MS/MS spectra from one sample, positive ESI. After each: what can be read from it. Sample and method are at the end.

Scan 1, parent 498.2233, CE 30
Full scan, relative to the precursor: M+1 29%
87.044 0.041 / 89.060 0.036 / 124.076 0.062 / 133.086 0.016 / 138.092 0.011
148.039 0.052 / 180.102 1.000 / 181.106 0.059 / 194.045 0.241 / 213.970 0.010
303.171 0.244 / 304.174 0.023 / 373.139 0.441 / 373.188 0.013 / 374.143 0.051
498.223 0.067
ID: Low-mass fragments fit 124.076 C7H10NO+. Formula candidates: C26H32N3O7+ (90% of fragment height). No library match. Retention 8.2 min.

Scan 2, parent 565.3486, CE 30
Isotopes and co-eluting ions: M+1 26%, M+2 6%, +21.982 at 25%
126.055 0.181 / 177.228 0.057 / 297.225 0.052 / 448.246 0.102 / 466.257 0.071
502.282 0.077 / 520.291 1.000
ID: Precursor loses C2H7N to 520.291. Low-mass fragments fit 126.055 C6H8NO2+. Formula candidates: C30H49N2O8+ (83% of fragment height). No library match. Retention 7.9 min.

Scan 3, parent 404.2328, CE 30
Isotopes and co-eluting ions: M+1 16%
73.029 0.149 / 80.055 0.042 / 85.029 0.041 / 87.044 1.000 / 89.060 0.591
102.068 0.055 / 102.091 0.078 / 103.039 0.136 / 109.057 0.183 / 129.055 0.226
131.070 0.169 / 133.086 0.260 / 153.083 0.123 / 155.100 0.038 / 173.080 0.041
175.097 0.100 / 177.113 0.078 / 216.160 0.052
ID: Low-mass fragments fit 133.086 C6H13O3+, 131.070 C6H11O3+, 129.055 C6H9O3+, 103.039 C4H7O3+, 102.091 C5H12NO+, 89.060 C4H9O2+, 87.044 C4H7O2+, 73.029 C3H5O2+. Commonly read as 133.086 (polyethylene glycol unit), 89.060 (polyethylene glycol unit), though other structures fit. Formula candidates: C16H40NO6P2+ (85% of fragment height). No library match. Retention 8.1 min.

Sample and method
Instrument: Thermo Scientific Q Exactive Plus
